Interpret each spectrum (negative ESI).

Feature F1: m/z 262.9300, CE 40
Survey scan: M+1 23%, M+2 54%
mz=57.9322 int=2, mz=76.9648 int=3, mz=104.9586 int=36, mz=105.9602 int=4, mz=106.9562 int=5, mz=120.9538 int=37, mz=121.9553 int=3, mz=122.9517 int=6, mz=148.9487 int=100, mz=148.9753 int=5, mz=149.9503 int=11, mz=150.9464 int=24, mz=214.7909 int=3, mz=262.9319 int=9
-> Likely inorganic or metal-containing ion. tR 3.8 min.

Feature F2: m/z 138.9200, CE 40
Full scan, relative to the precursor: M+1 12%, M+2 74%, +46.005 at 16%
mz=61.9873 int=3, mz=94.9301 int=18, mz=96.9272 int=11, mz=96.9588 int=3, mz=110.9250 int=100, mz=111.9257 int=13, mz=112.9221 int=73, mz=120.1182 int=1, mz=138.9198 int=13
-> Likely inorganic or metal-containing ion. tR 3.9 min.

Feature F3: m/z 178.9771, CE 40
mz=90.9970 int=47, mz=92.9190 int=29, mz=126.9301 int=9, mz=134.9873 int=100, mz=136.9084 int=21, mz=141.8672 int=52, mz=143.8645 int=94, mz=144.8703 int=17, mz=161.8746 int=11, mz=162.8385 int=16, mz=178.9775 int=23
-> Likely inorganic or metal-containing ion. tR 3.9 min.

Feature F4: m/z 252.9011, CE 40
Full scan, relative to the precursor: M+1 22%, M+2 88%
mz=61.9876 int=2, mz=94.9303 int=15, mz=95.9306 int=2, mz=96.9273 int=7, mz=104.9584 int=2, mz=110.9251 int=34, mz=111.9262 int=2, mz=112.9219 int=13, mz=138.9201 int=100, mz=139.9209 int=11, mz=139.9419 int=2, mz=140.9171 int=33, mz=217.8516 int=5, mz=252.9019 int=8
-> Likely inorganic or metal-containing ion. tR 3.9 min.

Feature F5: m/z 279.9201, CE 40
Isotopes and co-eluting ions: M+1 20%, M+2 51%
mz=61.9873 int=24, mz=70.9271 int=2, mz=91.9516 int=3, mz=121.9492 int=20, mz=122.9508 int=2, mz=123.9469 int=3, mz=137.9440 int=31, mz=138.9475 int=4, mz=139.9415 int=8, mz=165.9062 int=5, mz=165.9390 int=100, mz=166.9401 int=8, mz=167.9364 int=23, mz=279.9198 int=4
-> Likely inorganic or metal-containing ion. tR 3.8 min.

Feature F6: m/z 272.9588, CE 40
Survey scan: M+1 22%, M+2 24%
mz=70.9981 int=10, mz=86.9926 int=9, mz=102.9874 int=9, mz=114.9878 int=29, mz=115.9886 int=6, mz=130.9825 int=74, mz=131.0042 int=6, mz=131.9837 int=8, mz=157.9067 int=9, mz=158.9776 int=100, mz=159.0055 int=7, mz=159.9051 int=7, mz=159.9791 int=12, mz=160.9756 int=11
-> Likely inorganic or metal-containing ion. tR 3.9 min.

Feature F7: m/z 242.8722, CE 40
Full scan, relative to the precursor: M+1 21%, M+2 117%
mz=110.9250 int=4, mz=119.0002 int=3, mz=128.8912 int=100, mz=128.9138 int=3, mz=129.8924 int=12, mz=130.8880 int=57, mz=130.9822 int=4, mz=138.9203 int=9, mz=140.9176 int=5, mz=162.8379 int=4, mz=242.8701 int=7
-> Likely inorganic or metal-containing ion. tR 3.9 min.

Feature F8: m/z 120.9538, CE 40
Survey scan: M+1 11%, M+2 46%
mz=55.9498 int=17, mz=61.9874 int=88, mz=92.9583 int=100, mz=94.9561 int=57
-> Likely inorganic or metal-containing ion. tR 3.8 min.

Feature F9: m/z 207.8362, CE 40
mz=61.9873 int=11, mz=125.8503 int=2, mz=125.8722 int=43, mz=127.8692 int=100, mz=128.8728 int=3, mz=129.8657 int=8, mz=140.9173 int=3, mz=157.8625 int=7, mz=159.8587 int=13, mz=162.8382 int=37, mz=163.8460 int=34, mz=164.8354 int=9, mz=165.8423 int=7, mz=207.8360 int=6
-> Likely inorganic or metal-containing ion. tR 3.9 min.

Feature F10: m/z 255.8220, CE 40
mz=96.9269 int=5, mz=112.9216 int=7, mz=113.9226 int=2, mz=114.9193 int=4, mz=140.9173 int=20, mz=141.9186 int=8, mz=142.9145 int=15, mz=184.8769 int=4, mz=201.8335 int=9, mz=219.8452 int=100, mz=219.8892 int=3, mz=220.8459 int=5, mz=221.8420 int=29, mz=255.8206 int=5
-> Likely inorganic or metal-containing ion. tR 3.9 min.

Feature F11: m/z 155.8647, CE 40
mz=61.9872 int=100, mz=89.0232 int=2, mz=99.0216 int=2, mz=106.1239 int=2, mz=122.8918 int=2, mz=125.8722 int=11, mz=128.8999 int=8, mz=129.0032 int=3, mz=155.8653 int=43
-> Likely inorganic or metal-containing ion. The spectrum may be mixed. tR 3.8 min.

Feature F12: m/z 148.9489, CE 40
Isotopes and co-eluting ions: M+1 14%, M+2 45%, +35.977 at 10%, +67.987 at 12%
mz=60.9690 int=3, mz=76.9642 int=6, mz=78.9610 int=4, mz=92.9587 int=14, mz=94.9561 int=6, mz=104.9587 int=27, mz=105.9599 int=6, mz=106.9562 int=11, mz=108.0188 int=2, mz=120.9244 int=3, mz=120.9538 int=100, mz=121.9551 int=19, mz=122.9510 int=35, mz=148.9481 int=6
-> Likely inorganic or metal-containing ion. tR 3.9 min.

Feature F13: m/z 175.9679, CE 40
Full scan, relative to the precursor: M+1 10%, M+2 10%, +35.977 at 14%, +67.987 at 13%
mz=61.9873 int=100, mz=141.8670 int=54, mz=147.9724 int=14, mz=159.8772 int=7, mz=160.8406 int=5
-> Likely inorganic or metal-containing ion. tR 3.8 min.

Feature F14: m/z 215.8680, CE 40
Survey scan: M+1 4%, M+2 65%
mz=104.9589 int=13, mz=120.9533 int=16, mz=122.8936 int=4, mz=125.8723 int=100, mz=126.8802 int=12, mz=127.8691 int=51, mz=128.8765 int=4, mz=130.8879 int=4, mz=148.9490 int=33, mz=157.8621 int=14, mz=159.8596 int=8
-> Likely inorganic or metal-containing ion. tR 3.9 min.

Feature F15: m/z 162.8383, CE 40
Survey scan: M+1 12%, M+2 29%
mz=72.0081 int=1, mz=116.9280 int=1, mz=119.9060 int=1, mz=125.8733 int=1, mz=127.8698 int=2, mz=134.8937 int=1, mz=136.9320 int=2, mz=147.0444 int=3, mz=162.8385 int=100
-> Likely inorganic or metal-containing ion. tR 3.9 min.

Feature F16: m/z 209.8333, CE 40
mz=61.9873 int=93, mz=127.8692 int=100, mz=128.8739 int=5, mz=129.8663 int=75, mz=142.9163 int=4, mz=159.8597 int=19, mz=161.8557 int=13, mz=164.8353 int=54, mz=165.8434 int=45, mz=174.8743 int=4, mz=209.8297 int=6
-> Likely inorganic or metal-containing ion. tR 3.9 min.

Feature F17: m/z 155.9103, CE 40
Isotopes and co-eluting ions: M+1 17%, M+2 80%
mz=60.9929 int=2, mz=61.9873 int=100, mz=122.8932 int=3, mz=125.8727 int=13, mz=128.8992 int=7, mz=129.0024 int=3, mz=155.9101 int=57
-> Likely inorganic or metal-containing ion. tR 3.9 min.

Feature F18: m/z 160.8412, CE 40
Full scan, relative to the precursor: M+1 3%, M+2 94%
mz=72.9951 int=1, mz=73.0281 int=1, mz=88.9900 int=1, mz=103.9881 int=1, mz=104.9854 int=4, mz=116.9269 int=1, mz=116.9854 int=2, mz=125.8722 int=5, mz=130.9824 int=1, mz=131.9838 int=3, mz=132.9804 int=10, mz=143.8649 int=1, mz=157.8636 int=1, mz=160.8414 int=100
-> Likely inorganic or metal-containing ion. tR 3.9 min.

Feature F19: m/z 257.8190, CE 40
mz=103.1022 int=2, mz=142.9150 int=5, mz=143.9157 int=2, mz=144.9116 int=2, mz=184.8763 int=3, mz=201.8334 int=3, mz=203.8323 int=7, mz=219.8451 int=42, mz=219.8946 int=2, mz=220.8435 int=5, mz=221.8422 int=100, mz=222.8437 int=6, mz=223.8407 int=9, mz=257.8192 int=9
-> Likely inorganic or metal-containing ion. tR 3.9 min.

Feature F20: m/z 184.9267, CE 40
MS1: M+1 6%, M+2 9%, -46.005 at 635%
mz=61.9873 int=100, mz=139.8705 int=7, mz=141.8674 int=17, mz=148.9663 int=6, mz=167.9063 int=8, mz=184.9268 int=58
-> Likely inorganic or metal-containing ion. tR 3.9 min.

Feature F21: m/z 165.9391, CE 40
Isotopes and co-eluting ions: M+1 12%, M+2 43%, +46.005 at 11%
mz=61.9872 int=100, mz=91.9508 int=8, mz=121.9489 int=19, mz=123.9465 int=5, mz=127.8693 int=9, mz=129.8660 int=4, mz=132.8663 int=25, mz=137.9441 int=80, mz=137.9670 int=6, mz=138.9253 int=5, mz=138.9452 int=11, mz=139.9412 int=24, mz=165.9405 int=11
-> Likely inorganic or metal-containing ion. tR 3.9 min.

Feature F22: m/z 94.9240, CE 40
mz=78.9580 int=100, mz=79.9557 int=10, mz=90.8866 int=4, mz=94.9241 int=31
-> Likely inorganic or metal-containing ion. This scan alone may not settle the call. tR 3.9 min.

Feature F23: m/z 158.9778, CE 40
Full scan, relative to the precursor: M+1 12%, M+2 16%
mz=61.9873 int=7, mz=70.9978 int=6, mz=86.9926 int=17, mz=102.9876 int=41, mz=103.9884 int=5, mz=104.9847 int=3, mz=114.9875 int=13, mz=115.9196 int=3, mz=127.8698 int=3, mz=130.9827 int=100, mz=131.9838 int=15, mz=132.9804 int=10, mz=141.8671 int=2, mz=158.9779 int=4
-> Precursor loses CO to 130.9827, CO2 to 114.9875. Formula: undetermined. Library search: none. tR 3.9 min.

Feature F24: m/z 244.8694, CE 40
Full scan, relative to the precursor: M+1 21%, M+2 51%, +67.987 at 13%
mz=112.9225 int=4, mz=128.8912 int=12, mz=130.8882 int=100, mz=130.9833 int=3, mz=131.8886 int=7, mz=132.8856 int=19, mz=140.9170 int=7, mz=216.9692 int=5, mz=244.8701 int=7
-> Likely inorganic or metal-containing ion. tR 3.9 min.

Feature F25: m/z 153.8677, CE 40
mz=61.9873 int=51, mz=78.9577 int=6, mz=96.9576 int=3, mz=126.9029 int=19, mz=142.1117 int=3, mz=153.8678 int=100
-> Likely inorganic or metal-containing ion. tR 3.8 min.

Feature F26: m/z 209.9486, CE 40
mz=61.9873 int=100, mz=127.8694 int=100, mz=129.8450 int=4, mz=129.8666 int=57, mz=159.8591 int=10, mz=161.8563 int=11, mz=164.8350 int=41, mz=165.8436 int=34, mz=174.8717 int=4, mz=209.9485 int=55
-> Likely inorganic or metal-containing ion. The spectrum may be mixed. tR 3.9 min.

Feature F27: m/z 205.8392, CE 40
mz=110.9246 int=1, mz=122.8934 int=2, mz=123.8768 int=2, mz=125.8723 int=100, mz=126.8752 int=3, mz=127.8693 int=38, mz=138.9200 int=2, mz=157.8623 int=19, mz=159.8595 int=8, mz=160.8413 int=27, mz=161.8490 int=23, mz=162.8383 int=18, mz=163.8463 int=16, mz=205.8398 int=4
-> Likely inorganic or metal-containing ion. tR 3.9 min.

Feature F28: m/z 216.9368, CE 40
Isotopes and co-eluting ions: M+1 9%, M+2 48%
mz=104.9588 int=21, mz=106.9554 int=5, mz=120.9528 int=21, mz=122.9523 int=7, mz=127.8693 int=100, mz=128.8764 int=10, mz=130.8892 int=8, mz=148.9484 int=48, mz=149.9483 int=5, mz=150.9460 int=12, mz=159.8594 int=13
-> Likely inorganic or metal-containing ion. tR 3.8 min.

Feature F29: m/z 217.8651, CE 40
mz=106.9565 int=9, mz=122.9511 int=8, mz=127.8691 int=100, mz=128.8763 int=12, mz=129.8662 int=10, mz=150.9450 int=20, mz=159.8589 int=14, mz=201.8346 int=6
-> Likely inorganic or metal-containing ion. tR 3.9 min.

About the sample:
Organism: Homo sapiens
Mass spectrometer: Thermo Q Exactive HF-X Orbitrap
This injection: strain: SNU-668 Erastin-resistant; material: gastric cancer cells; method: negative ion mode; genotype: ESRP1 knockdown (shRNA); sample source: siESRP1_5; chromatography: Reversed phase; ACQUITY UPLC HSS T3 (100 x 2.1 mm, 1.8 µm)
Study: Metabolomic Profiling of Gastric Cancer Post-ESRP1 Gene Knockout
